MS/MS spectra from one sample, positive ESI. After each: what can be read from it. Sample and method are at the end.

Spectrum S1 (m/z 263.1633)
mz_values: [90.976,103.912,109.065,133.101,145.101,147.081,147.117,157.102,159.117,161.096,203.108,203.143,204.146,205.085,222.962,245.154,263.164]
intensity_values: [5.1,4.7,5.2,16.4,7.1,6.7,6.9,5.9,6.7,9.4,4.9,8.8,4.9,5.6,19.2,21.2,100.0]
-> C16H23O3+; most likely C16H22O3 as [M+H]+. No structure assigned. (p = 0.86). Eluted at 8.2 min.
Fragment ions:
  263.164: C16H23O3+ precursor
  245.154: C16H21O2+ (H2O lost)
  205.085: C12H13O3+ (C4H10 lost)
  203.143: C14H19O+ (C2H4O2 lost)
  203.108: C13H15O2+ (C3H8O lost)
  161.096: C11H13O+
  159.117: C12H15+
  157.102: C12H13+
  147.117: C11H15+
  147.081: C10H11O+
  145.101: C11H13+
  133.101: C10H13+
  109.065: C7H9O+

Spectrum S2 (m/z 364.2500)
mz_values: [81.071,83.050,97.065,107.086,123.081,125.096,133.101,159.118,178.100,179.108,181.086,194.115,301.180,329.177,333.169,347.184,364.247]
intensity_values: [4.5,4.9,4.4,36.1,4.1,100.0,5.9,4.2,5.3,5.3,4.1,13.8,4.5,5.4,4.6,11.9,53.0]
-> Fragments with one fitting formula: 133.101 C10H13+, 107.086 C8H11+. Formula candidates: C18H38NO4S+ (69% of fragment height); C21H34NO4+ (73% of fragment height). Eluted at 8.4 min.

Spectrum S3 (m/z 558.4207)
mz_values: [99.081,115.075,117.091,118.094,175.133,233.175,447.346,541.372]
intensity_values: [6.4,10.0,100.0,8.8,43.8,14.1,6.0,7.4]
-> [M+NH4]+ of C27H56O10; best candidate, uncertain: PPG (9), CC(O)COC(C)COC(C)COC(C)COC(C)COC(C)COC(C)COC(C)COC(C)CO. Likely class: Organooxygen compounds. (p = 0.66). Eluted at 8.3 min.
Fragment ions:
  233.175: C12H25O4+
  175.133: C9H19O3+
  117.091: C6H13O2+
  115.075: C6H11O2+
  99.081: C6H11O+
Chance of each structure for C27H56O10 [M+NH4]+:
  PPG (9), CC(O)COC(C)COC(C)COC(C)COC(C)COC(C)COC(C)COC(C)COC(C)CO: 0.66
  other: 0.34

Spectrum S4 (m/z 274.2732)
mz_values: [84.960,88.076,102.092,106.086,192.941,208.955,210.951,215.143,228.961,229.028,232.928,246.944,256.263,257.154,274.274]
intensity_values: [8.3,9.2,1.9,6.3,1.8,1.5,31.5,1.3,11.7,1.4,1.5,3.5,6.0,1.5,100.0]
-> The ion is C16H36NO2+. Eluted at 8.4 min.

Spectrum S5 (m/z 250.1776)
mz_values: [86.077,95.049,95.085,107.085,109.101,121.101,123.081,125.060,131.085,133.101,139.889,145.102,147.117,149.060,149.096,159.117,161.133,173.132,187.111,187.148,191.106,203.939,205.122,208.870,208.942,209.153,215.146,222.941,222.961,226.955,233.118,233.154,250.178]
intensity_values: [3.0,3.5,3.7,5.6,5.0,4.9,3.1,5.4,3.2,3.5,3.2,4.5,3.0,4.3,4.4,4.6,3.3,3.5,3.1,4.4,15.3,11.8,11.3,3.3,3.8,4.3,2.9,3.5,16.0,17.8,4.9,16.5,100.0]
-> The ion is C13H25NNaO2+. Another ion of the same compound would help confirm this. Eluted at 8.2 min.

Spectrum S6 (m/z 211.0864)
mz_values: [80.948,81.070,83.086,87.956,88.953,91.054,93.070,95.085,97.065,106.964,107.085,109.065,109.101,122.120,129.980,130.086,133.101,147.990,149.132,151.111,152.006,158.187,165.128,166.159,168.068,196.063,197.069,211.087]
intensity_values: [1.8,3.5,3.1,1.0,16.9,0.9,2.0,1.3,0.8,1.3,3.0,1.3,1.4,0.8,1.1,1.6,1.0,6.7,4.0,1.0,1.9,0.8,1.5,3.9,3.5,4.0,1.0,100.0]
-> Ion formula probably C13H11N2O+. This spectrum alone may not be enough to confirm it. Eluted at 8.2 min.

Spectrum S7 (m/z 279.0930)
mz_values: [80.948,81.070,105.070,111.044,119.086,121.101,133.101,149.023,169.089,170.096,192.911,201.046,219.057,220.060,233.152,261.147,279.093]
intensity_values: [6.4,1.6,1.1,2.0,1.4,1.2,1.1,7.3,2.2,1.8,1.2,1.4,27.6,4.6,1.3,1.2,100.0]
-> The ion is C18H16OP+. Eluted at 8.3 min.

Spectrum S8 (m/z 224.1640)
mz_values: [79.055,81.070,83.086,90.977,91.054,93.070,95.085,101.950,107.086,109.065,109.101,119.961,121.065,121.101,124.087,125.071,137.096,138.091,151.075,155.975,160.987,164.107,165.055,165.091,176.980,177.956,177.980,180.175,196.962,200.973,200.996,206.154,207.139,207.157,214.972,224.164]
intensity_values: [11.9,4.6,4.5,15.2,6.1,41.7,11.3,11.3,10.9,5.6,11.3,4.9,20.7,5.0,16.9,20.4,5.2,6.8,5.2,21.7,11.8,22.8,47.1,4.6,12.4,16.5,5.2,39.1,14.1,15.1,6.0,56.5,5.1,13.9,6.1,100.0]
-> C13H22NO2+; most likely C13H21NO2 as [M+H]+. No structure assigned. (p = 0.85). Eluted at 8.2 min.
Fragment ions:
  224.164: C13H22NO2+ precursor
  207.139: C13H19O2+ (NH3 lost)
  206.154: C13H20NO+ (H2O lost)
  180.175: C12H22N+ (CO2 lost)
  165.091: C10H13O2+ (C3H9N lost)
  164.107: C10H14NO+ (C3H8O lost)
  151.075: C9H11O2+ (C4H11N lost)
  138.091: C8H12NO+ (C5H10O lost)
  137.096: C9H13O+ (C4H9NO lost)
  121.101: C9H13+
  121.065: C8H9O+
  109.101: C8H13+
  109.065: C7H9O+
  107.086: C8H11+
  95.085: C7H11+
  93.070: C7H9+
  91.054: C7H7+
  83.086: C6H11+
  81.070: C6H9+
  79.055: C6H7+

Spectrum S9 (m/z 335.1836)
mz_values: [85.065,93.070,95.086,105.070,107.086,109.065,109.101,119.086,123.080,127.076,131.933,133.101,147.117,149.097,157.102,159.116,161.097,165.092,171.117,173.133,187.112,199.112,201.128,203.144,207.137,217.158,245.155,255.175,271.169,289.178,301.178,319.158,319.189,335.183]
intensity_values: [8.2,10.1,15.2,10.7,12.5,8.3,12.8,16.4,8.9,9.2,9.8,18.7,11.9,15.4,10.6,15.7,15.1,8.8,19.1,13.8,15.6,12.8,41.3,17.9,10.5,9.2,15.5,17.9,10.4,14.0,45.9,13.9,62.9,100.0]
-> Ion formula probably C19H27O5+. (p = 0.69). Eluted at 8.3 min.
Fragment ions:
  335.183: C19H27O5+ precursor
  289.178: C18H25O3+ (CH2O2 lost)
  271.169: C18H23O2+ (CH2O2 + H2O lost)
  255.175: C18H23O+ (CH4O4 lost)
  245.155: C16H21O2+ (C3H6O3 lost)
  217.158: C15H21O+
  207.137: C13H19O2+
  203.144: C14H19O+
  201.128: C14H17O+
  199.112: C14H15O+
  187.112: C13H15O+
  173.133: C13H17+
  171.117: C13H15+
  165.092: C10H13O2+
  161.097: C11H13O+
  159.116: C12H15+
  157.102: C12H13+
  149.097: C10H13O+
  147.117: C11H15+
  133.101: C10H13+
  127.076: C7H11O2+
  123.080: C8H11O+
  119.086: C9H11+
  109.101: C8H13+
  109.065: C7H9O+
  107.086: C8H11+
  105.070: C8H9+
  95.086: C7H11+
  93.070: C7H9+
  85.065: C5H9O+

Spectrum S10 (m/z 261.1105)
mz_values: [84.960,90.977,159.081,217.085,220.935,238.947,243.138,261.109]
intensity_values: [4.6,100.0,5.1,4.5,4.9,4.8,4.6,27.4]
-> Reads as inorganic or metal-containing ion. (p = 0.80). Eluted at 8.2 min.

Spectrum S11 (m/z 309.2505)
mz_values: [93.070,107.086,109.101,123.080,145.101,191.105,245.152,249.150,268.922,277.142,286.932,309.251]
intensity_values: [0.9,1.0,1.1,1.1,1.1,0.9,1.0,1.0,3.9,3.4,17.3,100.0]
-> The ion is C16H34N2NaO2+. Another ion of the same compound would help confirm this. Eluted at 8.2 min.

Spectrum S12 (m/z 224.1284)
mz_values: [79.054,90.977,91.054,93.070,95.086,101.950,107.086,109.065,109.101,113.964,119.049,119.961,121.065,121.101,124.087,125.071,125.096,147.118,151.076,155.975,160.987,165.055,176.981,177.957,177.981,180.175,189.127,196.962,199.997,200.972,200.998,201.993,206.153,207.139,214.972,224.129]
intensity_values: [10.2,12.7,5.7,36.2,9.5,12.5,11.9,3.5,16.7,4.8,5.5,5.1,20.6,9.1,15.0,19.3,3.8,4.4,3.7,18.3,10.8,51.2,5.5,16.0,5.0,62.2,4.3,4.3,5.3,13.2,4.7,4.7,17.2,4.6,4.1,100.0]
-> Ion formula probably C12H18NO3+. Eluted at 8.3 min.

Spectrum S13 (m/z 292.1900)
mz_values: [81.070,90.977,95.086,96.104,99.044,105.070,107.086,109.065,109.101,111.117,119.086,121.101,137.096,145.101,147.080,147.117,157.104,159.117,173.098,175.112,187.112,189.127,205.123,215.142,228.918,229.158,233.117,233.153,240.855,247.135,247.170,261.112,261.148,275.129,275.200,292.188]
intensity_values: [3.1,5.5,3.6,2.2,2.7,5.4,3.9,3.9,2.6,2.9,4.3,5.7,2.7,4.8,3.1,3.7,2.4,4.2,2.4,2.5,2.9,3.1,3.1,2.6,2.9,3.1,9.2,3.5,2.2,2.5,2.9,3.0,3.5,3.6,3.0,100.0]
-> Neutral losses: CH5N to 261.148, CH3NO to 247.170, C3H9N to 233.117. Fragments with one fitting formula: 159.117 C12H15+, 147.117 C11H15+, 145.101 C11H13+, 121.101 C9H13+, 119.086 C9H11+, 111.117 C8H15+, 109.101 C8H13+, 107.086 C8H11+, 105.070 C8H9+, 95.086 C7H11+, 81.070 C6H9+. Eluted at 8.3 min.

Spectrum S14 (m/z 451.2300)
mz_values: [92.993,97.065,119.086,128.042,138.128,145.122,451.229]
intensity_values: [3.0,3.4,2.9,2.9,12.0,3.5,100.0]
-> The ion is C22H36NaO8+. Another ion of the same compound would help confirm this. Eluted at 8.2 min.

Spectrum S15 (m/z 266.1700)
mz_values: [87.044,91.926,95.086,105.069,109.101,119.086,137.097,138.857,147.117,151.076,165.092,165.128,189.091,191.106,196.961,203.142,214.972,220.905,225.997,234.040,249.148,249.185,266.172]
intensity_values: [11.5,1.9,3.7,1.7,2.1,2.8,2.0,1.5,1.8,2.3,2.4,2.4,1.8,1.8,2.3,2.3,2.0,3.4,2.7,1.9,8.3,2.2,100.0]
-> Fragments with one fitting formula: 147.117 C11H15+, 119.086 C9H11+, 95.086 C7H11+, 87.044 C4H7O2+. Eluted at 8.2 min.

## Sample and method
Source given for the study: environmental samples
Acquired on: Q Exactive
Preparation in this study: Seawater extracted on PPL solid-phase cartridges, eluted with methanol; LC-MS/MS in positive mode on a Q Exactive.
Method: positive mode
Material: seawater dissolved organic matter
Extract: PPL solid-phase extraction
Dataset: Marine DOM Hawaii K-Bay Survey
Keywords: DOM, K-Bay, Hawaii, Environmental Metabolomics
